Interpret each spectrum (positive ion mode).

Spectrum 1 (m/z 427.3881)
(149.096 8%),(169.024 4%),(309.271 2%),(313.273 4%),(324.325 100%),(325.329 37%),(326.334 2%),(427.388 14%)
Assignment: [M+H]+ of C25H50N2O3; probably carboxymethyl-dimethyl-[3-(octadecanoylamino)propyl]azanium, CCCCCCCCCCCCCCCCCC(=O)NCCC[N+](C)(C)CC(=O)[O-] or a near isomer. Class: Carboxylic acids and derivatives. Retention time: 473 s.
Structure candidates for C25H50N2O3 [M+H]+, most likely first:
carboxymethyl-dimethyl-[3-(octadecanoylamino)propyl]azanium, CCCCCCCCCCCCCCCCCC(=O)NCCC[N+](C)(C)CC(=O)[O-], p=0.81
something else, p=0.19
Peaks:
m/z 427.388 C25H51N2O3+ (precursor)
m/z 324.325 C21H42NO+
m/z 149.096 C10H13O+

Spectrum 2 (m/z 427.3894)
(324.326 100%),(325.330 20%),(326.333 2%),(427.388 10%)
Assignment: Tentatively carboxymethyl-dimethyl-[3-(octadecanoylamino)propyl]azanium, CCCCCCCCCCCCCCCCCC(=O)NCCC[N+](C)(C)CC(=O)[O-] or a related isomer (C25H50N2O3, [M+H]+). Retention time: 475 s.
Structure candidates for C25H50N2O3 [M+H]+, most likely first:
carboxymethyl-dimethyl-[3-(octadecanoylamino)propyl]azanium, CCCCCCCCCCCCCCCCCC(=O)NCCC[N+](C)(C)CC(=O)[O-], p=0.69
CC(C)CCCCCCCCCCCCCCC(=O)NCCC[N+](C)(C)CC(=O)[O-], p=0.06
something else, p=0.25
Peaks:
m/z 427.388 C25H51N2O3+ (precursor)
m/z 324.326 C21H42NO+

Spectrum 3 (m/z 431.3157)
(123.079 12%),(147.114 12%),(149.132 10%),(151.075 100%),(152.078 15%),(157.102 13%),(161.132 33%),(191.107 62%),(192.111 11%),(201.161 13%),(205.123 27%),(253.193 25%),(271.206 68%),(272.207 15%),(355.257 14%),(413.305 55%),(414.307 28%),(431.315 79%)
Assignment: Likely formula C27H42O4 ([M+H]+, ion C27H43O4+). Retention time: 479 s.
Peaks:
m/z 431.315 C27H43O4+ (precursor)
m/z 413.305 C27H41O3+
m/z 271.206 C19H27O+
m/z 205.123 C13H17O2+
m/z 191.107 C12H15O2+
m/z 161.132 C12H17+
m/z 157.102 C12H13+
m/z 151.075 C9H11O2+
m/z 149.132 C11H17+

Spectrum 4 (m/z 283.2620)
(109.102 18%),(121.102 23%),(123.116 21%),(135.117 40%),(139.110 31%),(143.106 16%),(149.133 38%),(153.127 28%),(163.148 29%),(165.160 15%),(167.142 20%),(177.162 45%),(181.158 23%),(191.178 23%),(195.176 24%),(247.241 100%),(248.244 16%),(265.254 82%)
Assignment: Ion formula probably C18H35O2+. Retention time: 484 s.
Peaks:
m/z 247.241 C18H31+
m/z 181.158 C12H21O+
m/z 167.142 C11H19O+
m/z 153.127 C10H17O+
m/z 149.133 C11H17+
m/z 143.106 C8H15O2+
m/z 139.110 C9H15O+
m/z 135.117 C10H15+
m/z 123.116 C9H15+
m/z 121.102 C9H13+
m/z 109.102 C8H13+

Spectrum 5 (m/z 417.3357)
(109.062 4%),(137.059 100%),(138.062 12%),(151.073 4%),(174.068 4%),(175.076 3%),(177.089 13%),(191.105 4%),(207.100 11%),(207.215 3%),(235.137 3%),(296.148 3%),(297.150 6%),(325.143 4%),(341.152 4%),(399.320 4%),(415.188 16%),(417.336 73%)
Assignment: Ion formula probably C27H45O3+. Retention time: 488 s.
Peaks:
m/z 417.336 C27H45O3+ (precursor)
m/z 207.100 C12H15O3+
m/z 177.089 C11H13O2+
m/z 137.059 C8H9O2+

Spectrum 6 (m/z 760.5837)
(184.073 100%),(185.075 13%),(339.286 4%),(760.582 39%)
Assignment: Likely formula C42H82NO8P ([M+H]+, ion C42H83NO8P+). Class: Glycerophospholipids. A better scan would help confirm this. Retention time: 500 s.
Peaks:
m/z 760.582 C42H83NO8P+ (precursor)
m/z 339.286 C21H39O3+
m/z 184.073 C5H15NO4P+

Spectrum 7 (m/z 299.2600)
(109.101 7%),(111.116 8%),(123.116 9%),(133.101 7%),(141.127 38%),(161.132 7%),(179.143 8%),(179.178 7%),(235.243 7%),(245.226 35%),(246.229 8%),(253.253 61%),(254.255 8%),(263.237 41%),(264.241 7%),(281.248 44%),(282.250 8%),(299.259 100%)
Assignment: Likely formula C18H34O3 ([M+H]+, ion C18H35O3+). Retention time: 504 s.
Structure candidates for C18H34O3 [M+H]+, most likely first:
10-Oxooctadecanoic acid, CCCCCCCCC(=O)CCCCCCCCC(=O)O, p=0.23
FA 18:1+1O, CCCCCCCCC1OC1CCCCCCCC(=O)O, p=0.05
something else, p=0.72
Peaks:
m/z 299.259 C18H35O3+ (precursor)
m/z 281.248 C18H33O2+
m/z 263.237 C18H31O+
m/z 253.253 C17H33O+
m/z 245.226 C18H29+
m/z 235.243 C17H31+
m/z 179.178 C13H23+
m/z 161.132 C12H17+
m/z 141.127 C9H17O+
m/z 133.101 C10H13+
m/z 123.116 C9H15+
m/z 111.116 C8H15+
m/z 109.101 C8H13+

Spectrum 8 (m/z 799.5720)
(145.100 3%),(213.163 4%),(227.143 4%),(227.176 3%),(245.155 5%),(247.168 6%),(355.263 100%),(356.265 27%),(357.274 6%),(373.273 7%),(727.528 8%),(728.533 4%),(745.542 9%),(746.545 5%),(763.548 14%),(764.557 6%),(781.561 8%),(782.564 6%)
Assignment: Tentatively CC(CCC(=O)OC1CCC2(C)C(C1)CC(O)C1C2CC(O)C2(C)C(C(C)CCC(=O)O)CCC12)C1CCC2C3C(O)CC4CC(O)CCC4(C)C3CC(O)C12C or a related isomer (C48H78O9, [M+H]+). Retention time: 507 s.
Structure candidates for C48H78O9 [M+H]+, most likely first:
CC(CCC(=O)OC1CCC2(C)C(C1)CC(O)C1C2CC(O)C2(C)C(C(C)CCC(=O)O)CCC12)C1CCC2C3C(O)CC4CC(O)CCC4(C)C3CC(O)C12C, p=0.35
CC(CCC(=O)OC(=O)CCC(C)C1CCC2C3C(O)CC4CC(O)CCC4(C)C3CC(O)C12C)C1CCC2C3C(O)CC4CC(O)CCC4(C)C3CC(O)C12C, p=0.07
something else, p=0.58
Peaks:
m/z 781.561 C48H77O8+
m/z 763.548 C48H75O7+
m/z 745.542 C48H73O6+
m/z 727.528 C48H71O5+
m/z 373.273 C24H37O3+
m/z 355.263 C24H35O2+
m/z 247.168 C16H23O2+
m/z 213.163 C16H21+

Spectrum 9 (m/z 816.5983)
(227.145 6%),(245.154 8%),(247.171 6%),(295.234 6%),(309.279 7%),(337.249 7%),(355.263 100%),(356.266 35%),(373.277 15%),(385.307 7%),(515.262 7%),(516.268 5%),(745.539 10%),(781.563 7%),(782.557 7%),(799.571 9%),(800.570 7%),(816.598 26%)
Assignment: Ion formula probably C48H82NO9+. Retention time: 507 s.
Structure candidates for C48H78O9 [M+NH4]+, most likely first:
CC(CCC(=O)OC1CCC2(C)C(C1)CC(O)C1C2CC(O)C2(C)C(C(C)CCC(=O)O)CCC12)C1CCC2C3C(O)CC4CC(O)CCC4(C)C3CC(O)C12C, p=0.37
CC(CCC(=O)OC(=O)CCC(C)C1CCC2C3C(O)CC4CC(O)CCC4(C)C3CC(O)C12C)C1CCC2C3C(O)CC4CC(O)CCC4(C)C3CC(O)C12C, p=0.09
CC(CCC(=O)O)C1CCC2C3C(O)CC4CCCC(C5CC(O)CC6CC(O)C7C8CCC(C(C)CCC(=O)O)C8(C)C(O)CC7C65C)C4(C)C3CC(O)C12C, p=0.06
something else, p=0.48
Peaks:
m/z 816.598 C48H82NO9+ (precursor)
m/z 799.571 C48H79O9+
m/z 782.557 C47H76NO8+
m/z 781.563 C48H77O8+
m/z 745.539 C48H73O6+
m/z 385.307 C26H41O2+
m/z 373.277 C27H35N+•
m/z 355.263 C24H35O2+
m/z 309.279 C20H37O2+
m/z 245.154 C16H21O2+

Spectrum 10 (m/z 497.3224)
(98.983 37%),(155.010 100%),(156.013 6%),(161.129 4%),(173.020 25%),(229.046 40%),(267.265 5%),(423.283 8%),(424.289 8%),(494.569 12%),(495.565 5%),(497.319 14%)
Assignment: Probably LPG O-18:1, C24H49O8P, as [M+H]+. Retention time: 511 s.
Peaks:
m/z 497.319 C24H50O8P+ (precursor)
m/z 229.046 C6H14O7P+
m/z 173.020 C3H10O6P+
m/z 155.010 C3H8O5P+
m/z 98.983 H4O4P+

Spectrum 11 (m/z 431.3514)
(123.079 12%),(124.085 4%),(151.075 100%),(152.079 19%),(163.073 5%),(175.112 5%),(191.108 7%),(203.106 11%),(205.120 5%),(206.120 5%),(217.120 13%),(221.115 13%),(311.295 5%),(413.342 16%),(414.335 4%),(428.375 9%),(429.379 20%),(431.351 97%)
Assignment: Ion formula probably C28H47O3+. Retention time: 513 s.
Structure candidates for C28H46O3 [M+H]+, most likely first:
Cc1c(O)cc2c(c1C)OC(C)(CCCC(C)CCCC(C)CCCC(C)C)CC2=O, p=0.08
Cc1cc(O)c(C=O)c2c1OC(C)(CCCC(C)CCCC(C)CCCC(C)C)CC2, p=0.05
Cc1c(O)cc2c(c1C=O)OC(C)(CCCC(C)CCCC(C)CCCC(C)C)CC2, p=0.05
Cc1c(O)cc2c(c1C)OC(C)(C(=O)CCC(C)CCCC(C)CCCC(C)C)CC2 (in silico), p=0.03
something else, p=0.79
Peaks:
m/z 431.351 C28H47O3+ (precursor)
m/z 413.342 C28H45O2+
m/z 311.295 C20H39O2+
m/z 217.120 C14H17O2+
m/z 203.106 C13H15O2+
m/z 175.112 C12H15O+
m/z 151.075 C9H11O2+

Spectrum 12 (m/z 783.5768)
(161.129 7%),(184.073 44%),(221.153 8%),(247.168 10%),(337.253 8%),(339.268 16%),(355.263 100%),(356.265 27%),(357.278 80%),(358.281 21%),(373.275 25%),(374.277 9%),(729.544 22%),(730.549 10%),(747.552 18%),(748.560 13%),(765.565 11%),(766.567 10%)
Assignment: Losses from the precursor: H2O to 765.565, 2 H2O to 747.552, 3 H2O to 729.544. Retention time: 523 s.

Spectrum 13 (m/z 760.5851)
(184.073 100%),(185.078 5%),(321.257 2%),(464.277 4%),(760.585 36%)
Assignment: Likely formula C42H82NO8P ([M+H]+, ion C42H83NO8P+). Class: Glycerophospholipids. Retention time: 530 s.
Peaks:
m/z 760.585 C42H83NO8P+ (precursor)
m/z 184.073 C5H15NO4P+

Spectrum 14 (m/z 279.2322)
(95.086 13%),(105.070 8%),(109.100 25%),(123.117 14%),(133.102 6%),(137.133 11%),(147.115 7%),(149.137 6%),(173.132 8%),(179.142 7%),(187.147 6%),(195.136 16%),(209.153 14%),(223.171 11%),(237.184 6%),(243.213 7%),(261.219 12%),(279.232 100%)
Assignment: Ion formula C18H31O2+; adduct and structure open. Class: Fatty Acyls. Retention time: 531 s.
Peaks:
m/z 279.232 C18H31O2+ (precursor)
m/z 261.219 C18H29O+
m/z 237.184 C15H25O2+
m/z 209.153 C13H21O2+
m/z 179.142 C12H19O+
m/z 137.133 C10H17+
m/z 133.102 C10H13+
m/z 123.117 C9H15+
m/z 109.100 C8H13+
m/z 105.070 C8H9+

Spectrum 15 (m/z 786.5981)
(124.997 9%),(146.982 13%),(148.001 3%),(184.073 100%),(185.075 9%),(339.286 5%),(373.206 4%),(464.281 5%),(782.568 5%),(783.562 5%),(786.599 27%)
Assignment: Ion formula probably C44H85NO8P+. Class: Glycerophospholipids. A better scan would help confirm this. Retention time: 557 s.
Peaks:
m/z 786.599 C44H85NO8P+ (precursor)
m/z 184.073 C5H15NO4P+

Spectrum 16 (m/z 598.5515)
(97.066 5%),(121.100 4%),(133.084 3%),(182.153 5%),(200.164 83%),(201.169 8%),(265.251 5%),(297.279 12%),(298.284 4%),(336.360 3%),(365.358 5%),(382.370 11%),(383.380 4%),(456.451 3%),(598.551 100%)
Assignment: Ranked ion formulas (unconfirmed): C40H72NO2+ (score 0.27, explains 59%). Retention time: 562 s.

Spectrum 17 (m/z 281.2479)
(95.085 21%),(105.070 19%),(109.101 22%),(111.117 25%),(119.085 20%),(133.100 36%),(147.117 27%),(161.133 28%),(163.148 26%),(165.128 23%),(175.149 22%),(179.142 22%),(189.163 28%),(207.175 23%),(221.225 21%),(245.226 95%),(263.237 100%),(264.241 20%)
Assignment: Likely formula C18H32O2 ([M+H]+, ion C18H33O2+). Class: Fatty Acyls. Retention time: 569 s.
Peaks:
m/z 263.237 C18H31O+
m/z 245.226 C18H29+
m/z 221.225 C16H29+
m/z 207.175 C14H23O+
m/z 179.142 C12H19O+
m/z 165.128 C11H17O+
m/z 163.148 C12H19+
m/z 147.117 C11H15+
m/z 133.100 C10H13+
m/z 119.085 C9H11+
m/z 111.117 C8H15+
m/z 109.101 C8H13+
m/z 105.070 C8H9+
m/z 95.085 C7H11+

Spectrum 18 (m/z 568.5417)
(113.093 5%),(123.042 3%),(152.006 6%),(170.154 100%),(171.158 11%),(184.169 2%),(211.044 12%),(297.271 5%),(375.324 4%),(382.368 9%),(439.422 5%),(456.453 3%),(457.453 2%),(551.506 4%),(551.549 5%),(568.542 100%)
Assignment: Ranked ion formulas (unconfirmed): C39H70NO+ (score 0.12, explains 37%). Retention time: 569 s.

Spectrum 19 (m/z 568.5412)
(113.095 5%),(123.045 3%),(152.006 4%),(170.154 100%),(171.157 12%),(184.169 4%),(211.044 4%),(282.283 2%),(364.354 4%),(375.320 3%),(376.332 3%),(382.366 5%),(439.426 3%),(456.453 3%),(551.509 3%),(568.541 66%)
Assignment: Ranked ion formulas (unconfirmed): C39H70NO+ (score 0.19, explains 46%); C34H70N3O3+ (score 0.08, explains 55%). Retention time: 570 s.

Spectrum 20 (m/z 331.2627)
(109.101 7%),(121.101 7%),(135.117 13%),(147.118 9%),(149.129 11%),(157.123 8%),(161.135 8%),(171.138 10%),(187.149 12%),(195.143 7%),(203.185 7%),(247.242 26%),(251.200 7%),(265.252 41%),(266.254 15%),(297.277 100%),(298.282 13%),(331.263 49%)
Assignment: Ion formula C22H35O2+; adduct and structure open. A better scan would help confirm this. Retention time: 572 s.

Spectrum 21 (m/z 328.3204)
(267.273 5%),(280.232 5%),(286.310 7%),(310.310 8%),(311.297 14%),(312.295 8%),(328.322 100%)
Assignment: Ion formula C20H42NO2+; adduct and structure open. A better scan would help confirm this. Retention time: 577 s.

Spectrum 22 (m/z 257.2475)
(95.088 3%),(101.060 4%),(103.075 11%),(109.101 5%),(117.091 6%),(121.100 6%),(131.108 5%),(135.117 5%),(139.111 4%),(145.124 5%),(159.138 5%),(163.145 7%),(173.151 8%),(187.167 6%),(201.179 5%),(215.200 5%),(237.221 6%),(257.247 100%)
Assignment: Ion formula probably C16H33O2+. Retention time: 597 s.

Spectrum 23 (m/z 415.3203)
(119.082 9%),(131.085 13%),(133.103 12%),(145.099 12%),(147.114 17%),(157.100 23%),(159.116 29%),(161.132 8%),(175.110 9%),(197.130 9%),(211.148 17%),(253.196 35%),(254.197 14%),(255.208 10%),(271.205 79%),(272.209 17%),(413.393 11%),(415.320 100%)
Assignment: [M+H]+ of C27H42O3; probably diosgenin, CC1CCC2(OC1)OC1CC3C4CC=C5CC(O)CCC5(C)C4CCC3(C)C1C2C or a near isomer. A better scan would help confirm this. Retention time: 598 s.
Structure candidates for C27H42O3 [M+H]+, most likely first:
diosgenin, CC1CCC2(OC1)OC1CC3C4CC=C5CC(O)CCC5(C)C4CCC3(C)C1C2C, p=0.40
CC1CCC2(OC1)OC1CC3C4CC(O)C5CC=CCC5(C)C4CCC3(C)C1C2C, p=0.06
Pseudodiosgenin, CC1=C(CCC(C)CO)OC2CC3C4CC=C5CC(O)CCC5(C)C4CCC3(C)C12, p=0.03
something else, p=0.51
Peaks:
m/z 415.320 C27H43O3+ (precursor)
m/z 271.205 C19H27O+
m/z 253.196 C19H25+
m/z 211.148 C16H19+
m/z 161.132 C12H17+
m/z 159.116 C12H15+
m/z 157.100 C12H13+
m/z 131.085 C10H11+

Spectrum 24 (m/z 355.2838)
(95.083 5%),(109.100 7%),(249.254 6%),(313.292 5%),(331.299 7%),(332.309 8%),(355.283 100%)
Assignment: Ion formula probably C21H39O4+. A better scan would help confirm this. Retention time: 601 s.

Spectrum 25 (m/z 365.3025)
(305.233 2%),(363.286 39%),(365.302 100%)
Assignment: Ion formula probably C23H41O3+. A better scan would help confirm this. Retention time: 606 s.

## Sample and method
Source: Homo sapiens
Instrument: maXis
Study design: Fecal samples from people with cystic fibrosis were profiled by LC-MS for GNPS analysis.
Clinical group: cystic fibrosis
Material: feces
Title: CF Fecal study
Repository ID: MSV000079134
